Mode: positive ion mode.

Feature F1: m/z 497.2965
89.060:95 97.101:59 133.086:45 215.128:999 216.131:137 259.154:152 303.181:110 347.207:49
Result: Likely formula C23H44O11 ([M+H]+, ion C23H45O11+). (p = 0.86). RT 648 s.
Structure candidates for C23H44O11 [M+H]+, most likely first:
  O=C(CCCCCCCC(=O)OCCOCCOCCOCCO)OCCOCCOCCO (in silico): 0.08
  O=C(O)CCCCCCCC(=O)OCCOCCOCCOCCOCCOCCOCCO (in silico): 0.05
  something else: 0.87
Peaks:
  89.060 C4H9O2+
  97.101 C7H13+
  133.086 C6H13O3+
  215.128 C11H19O4+
  259.154 C13H23O5+
  303.181 C15H27O6+
  347.207 C17H31O7+

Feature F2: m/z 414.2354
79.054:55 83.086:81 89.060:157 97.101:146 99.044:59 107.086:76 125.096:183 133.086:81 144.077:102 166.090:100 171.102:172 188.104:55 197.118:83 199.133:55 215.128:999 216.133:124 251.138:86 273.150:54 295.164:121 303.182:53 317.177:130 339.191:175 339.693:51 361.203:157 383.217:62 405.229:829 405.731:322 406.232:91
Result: Low-mass fragments fit 171.102 C9H15O3+, 125.096 C8H13O+, 107.086 C8H11+, 97.101 C7H13+, 89.060 C4H9O2+, 83.086 C6H11+, 79.054 C6H7+. Commonly read as 89.060 (polyethylene glycol unit), though other structures fit. RT 691 s.

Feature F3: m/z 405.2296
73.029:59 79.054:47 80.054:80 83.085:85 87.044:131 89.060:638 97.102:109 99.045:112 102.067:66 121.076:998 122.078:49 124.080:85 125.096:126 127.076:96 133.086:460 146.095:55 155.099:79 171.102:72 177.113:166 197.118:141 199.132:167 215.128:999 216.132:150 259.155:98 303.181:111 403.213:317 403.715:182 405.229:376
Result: Low-mass fragments fit 171.102 C9H15O3+, 127.076 C7H11O2+, 121.076 C7H9N2+, 99.045 C5H7O2+, 97.102 C7H13+, 89.060 C4H9O2+, 87.044 C4H7O2+, 83.085 C6H11+, 73.029 C3H5O2+. Commonly read as 89.060 (polyethylene glycol unit), though other structures fit. RT 691 s.

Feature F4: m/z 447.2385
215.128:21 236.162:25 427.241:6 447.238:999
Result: Ion formula probably C25H35O7+. (p = 0.51). RT 696 s.
Structure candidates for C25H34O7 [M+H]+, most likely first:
  Acetylstrophanthidin, CC(=O)OC1CCC2(C=O)C3CCC4(C)C(C5=CC(=O)OC5)CCC4(O)C3CCC2(O)C1: 0.11
  something else: 0.89
Peaks:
  215.128 C11H19O4+
  447.238 C25H35O7+ (precursor)

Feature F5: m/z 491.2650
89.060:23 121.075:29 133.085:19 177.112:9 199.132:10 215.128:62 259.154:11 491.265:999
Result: Low-mass fragments fit 121.075 C7H9N2+, 89.060 C4H9O2+. Commonly read as 89.060 (polyethylene glycol unit), though other structures fit. RT 706 s.

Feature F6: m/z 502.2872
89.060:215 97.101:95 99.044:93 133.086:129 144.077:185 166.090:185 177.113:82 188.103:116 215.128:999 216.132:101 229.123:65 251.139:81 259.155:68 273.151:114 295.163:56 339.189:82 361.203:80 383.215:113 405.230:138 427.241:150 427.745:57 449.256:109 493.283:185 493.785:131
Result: Low-mass fragments fit 144.077 C5H10N3O2+, 133.086 C6H13O3+, 97.101 C7H13+, 89.060 C4H9O2+. Commonly read as 89.060 (polyethylene glycol unit), though other structures fit. RT 708 s.

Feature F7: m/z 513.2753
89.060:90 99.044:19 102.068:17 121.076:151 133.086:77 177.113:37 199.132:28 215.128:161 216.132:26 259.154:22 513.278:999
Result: Low-mass fragments fit 121.076 C7H9N2+, 99.044 C5H7O2+, 89.060 C4H9O2+. Commonly read as 89.060 (polyethylene glycol unit), though other structures fit. RT 711 s.

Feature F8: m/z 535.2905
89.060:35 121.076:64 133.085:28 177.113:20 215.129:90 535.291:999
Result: Low-mass fragments fit 121.076 C7H9N2+, 89.060 C4H9O2+. Commonly read as 89.060 (polyethylene glycol unit), though other structures fit. RT 715 s.

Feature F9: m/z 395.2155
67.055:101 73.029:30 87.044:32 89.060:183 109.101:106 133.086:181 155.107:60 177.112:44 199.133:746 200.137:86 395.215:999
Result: Low-mass fragments fit 109.101 C8H13+, 89.060 C4H9O2+, 67.055 C5H7+. Commonly read as 89.060 (polyethylene glycol unit), though other structures fit. RT 724 s.

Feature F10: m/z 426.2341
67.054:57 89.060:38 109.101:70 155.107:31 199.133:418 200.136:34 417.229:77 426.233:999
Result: Tentative formulas, best first: C18H36NO10+ (score 0.57, explains 77%). Assuming C18H36NO10+: main product ions: 199.133 C11H19O3+, 155.107 C9H15O2+, 109.101 C8H13+, 89.060 C4H9O2+, 67.054 C5H7+. RT 727 s.

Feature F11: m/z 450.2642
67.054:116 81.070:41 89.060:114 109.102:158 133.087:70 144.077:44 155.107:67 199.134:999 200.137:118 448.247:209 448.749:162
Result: Low-mass fragments fit 155.107 C9H15O2+, 133.087 C6H13O3+, 109.102 C8H13+, 89.060 C4H9O2+, 67.054 C5H7+. RT 734 s.

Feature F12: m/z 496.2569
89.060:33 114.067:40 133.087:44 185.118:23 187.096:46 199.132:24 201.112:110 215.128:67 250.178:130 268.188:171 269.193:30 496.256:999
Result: Low-mass fragments fit 133.087 C6H13O3+, 89.060 C4H9O2+. Commonly read as 133.087 (polyethylene glycol unit), 89.060 (polyethylene glycol unit), though other structures fit. RT 755 s.

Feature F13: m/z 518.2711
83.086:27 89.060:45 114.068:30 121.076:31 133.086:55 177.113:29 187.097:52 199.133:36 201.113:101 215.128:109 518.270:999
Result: Low-mass fragments fit 121.076 C7H9N2+, 89.060 C4H9O2+, 83.086 C6H11+. Commonly read as 89.060 (polyethylene glycol unit), though other structures fit. Tentative formulas, best first: C23H40N3O10+ (score 0.20, explains 100%). RT 758 s.

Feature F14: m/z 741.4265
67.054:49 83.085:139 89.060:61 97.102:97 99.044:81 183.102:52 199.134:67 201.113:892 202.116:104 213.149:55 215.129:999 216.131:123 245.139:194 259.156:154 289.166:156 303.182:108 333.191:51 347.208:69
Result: Low-mass fragments fit 97.102 C7H13+, 89.060 C4H9O2+, 83.085 C6H11+. RT 763 s.

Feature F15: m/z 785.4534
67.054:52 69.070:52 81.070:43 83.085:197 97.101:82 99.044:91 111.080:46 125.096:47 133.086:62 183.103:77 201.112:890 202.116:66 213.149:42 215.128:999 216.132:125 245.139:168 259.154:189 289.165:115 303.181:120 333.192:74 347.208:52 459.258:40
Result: Low-mass fragments fit 133.086 C6H13O3+, 97.101 C7H13+, 83.085 C6H11+, 69.070 C5H9+, 67.054 C5H7+. RT 764 s.

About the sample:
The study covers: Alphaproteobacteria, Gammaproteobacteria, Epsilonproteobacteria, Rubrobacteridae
Instrument: maXis
Study design: Sixty difficult-to-grow marine and terrestrial bacterial strains from four phyla were cultivated and their intracellular metabolomes profiled by LC-MS/MS. The aim was to compare metabolic potential across strains and phyla and pre-select promising producers of novel natural products. The design has one extract per strain and no treatment groups.
Material: bacterial cells
Extract: acetone extract of biomass
Method: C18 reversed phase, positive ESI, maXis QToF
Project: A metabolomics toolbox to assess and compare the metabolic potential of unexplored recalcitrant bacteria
